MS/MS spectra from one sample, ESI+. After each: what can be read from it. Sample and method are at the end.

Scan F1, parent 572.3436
(98.061,3)
(120.081,9) C8H10N+
(126.055,7) C6H8NO2+
(167.119,3)
(169.134,29) C9H17N2O+
(170.136,4)
(187.108,3)
(195.113,7) C10H15N2O2+
(197.128,31) C10H17N2O2+
(198.131,4)
(217.133,30) C13H17N2O+
(218.136,4)
(245.128,25) C14H17N2O2+
(246.131,4)
(263.139,3)
(279.170,19) C15H23N2O3+
(280.173,3)
(294.181,5) C15H24N3O3+
(342.181,8) C19H24N3O3+
(360.190,10) C19H26N3O4+
(361.194,2)
(376.223,37) C20H30N3O4+
(377.227,9)
(441.249,2)
(473.275,100) C25H37N4O5+ (C5H9NO lost)
(474.279,31)
(475.280,4)
(572.344,9) C30H46N5O6+ precursor
Assignment: Tentatively CC(C)CC(NC(=O)C(Cc1ccccc1)NC(=O)C1CCCN1C(=O)C1CCCN1C(=O)C(N)C(C)C)C(=O)O or a related isomer (C30H45N5O6, [M+H]+). Class: Polypeptides. Estimated probability 0.55. It comes off at 5.0 min.
Structure candidates for C30H45N5O6 [M+H]+, most likely first: CC(C)CC(NC(=O)C(Cc1ccccc1)NC(=O)C1CCCN1C(=O)C1CCCN1C(=O)C(N)C(C)C)C(=O)O (55%) | CCC(C)C(NC(=O)C(Cc1ccccc1)NC(=O)C1CCCN1C(=O)C1CCCN1C(=O)C(N)C(C)C)C(=O)O (in silico) (5%) | not listed (40%)

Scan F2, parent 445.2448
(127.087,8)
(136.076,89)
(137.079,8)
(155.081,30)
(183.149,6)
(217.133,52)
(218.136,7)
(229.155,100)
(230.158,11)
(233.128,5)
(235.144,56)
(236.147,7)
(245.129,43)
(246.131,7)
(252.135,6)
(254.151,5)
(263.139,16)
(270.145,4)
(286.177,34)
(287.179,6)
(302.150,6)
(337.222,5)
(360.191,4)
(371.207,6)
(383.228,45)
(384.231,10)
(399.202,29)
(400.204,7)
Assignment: Neutral losses: C2H6O to 399.202. Low-mass fragments fit 136.076 C8H10NO+. Candidate ion formulas, none certain: C23H33N4O5+ 0.17. It comes off at 5.1 min.

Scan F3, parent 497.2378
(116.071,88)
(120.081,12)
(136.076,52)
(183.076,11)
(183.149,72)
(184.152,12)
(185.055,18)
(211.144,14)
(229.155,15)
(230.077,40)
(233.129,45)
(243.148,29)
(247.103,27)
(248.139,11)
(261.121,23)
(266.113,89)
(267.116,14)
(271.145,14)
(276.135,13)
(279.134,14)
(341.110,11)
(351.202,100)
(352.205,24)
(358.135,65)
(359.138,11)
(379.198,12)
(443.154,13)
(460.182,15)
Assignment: Low-mass fragments fit 120.081 C8H10N+, 116.071 C5H10NO2+. It comes off at 5.1 min.

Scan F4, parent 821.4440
(169.133,43)
(183.149,32) C10H19N2O+
(197.128,14) C10H17N2O2+
(211.144,35) C11H19N2O2+
(215.139,86) C10H19N2O3+
(217.134,11) C13H17N2O+
(229.154,11) C11H21N2O3+
(245.127,12) C10H13N8+
(272.160,37) C12H22N3O4+
(308.196,13) C16H26N3O3+
(338.133,37)
(342.181,11) C19H24N3O3+
(360.190,13)
(367.235,13)
(376.223,18)
(385.245,29)
(409.208,45)
(410.214,10)
(437.202,74)
(438.205,21)
(473.275,100)
(474.280,36)
(495.254,12)
(550.286,29)
(581.365,17)
(607.308,22)
(763.936,13)
(764.436,18) C37H60N6O11+•
Assignment: C38H61N8O12+; most likely C38H60N8O12 as [M+H]+. No structure assigned. This scan alone may not settle the call. Estimated probability 0.77. It comes off at 5.5 min.
Structure candidates for C38H60N8O12 [M+H]+, most likely first: CC(C)CC(NC(=O)C(NC(=O)C1CCCN1C(=O)C(CCC(=O)O)NC(=O)C1CCC(=O)N1)C(C)C)C(=O)NCC(=O)N1CCCC1C(=O)NC(C(=O)O)C(C)C (in silico) (14%) | not listed (86%)

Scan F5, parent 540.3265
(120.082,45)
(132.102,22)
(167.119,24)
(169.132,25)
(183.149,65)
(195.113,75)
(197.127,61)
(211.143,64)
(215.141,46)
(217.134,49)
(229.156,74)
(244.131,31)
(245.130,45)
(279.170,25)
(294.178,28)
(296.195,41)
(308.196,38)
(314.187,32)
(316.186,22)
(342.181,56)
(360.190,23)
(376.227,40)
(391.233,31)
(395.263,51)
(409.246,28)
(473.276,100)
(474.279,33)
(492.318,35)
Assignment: Low-mass fragments fit 167.119 C9H15N2O+, 132.102 C6H14NO2+, 120.082 C8H10N+. It comes off at 5.6 min.

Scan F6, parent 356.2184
(98.094,5)
(116.070,10)
(129.065,24)
(132.102,5) C6H14NO2+
(154.159,100) C10H20N+
(155.083,5)
(155.164,10)
(169.131,5)
(181.075,8) C12H9N2+
(197.130,66) C10H17N2O2+
(197.165,56) C11H21N2O+
(198.131,13)
(198.165,9)
(199.087,28)
(200.087,8)
(209.074,6)
(211.181,29) C12H23N2O+
(227.081,21)
(229.152,8)
(243.170,66) C12H23N2O3+
(244.174,10)
(257.193,6)
(266.081,7)
(291.148,6)
(292.155,4) C16H22NO4+ (CH8N2O lost)
(294.071,6)
(319.146,5)
(338.159,4)
Assignment: C17H30N3O5+; most likely C17H29N3O5 as [M+H]+. No structure assigned. This scan alone may not settle the call. Estimated probability 0.71. It comes off at 5.6 min.

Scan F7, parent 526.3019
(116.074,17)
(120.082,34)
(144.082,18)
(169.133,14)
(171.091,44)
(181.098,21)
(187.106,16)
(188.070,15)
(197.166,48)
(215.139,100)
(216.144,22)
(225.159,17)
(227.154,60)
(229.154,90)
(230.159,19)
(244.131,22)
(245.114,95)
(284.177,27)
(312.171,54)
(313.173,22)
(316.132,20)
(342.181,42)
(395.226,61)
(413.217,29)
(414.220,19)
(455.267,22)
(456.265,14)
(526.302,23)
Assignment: Low-mass fragments fit 171.091 C11H11N2+, 144.082 C10H10N+. It comes off at 5.6 min.

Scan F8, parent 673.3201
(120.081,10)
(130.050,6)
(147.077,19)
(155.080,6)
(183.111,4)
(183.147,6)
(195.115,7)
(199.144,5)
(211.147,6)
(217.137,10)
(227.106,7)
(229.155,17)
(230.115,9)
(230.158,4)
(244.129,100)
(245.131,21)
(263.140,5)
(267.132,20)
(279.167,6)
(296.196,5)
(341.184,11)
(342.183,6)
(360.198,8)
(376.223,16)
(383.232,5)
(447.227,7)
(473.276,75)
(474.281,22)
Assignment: Low-mass fragments fit 147.077 C5H11N2O3+, 130.050 C5H8NO3+, 120.081 C8H10N+. It comes off at 5.7 min.

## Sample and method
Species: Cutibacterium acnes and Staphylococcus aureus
Mass spectrometer: maXis
Method: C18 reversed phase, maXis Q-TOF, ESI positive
Material: culture XAD16 extract
Setting: anaerobic
Treatment: coculture
Strain: KPA171202 and JE2
Extract: methanol-water (4:1)
Medium: BHI with XAD16
Project: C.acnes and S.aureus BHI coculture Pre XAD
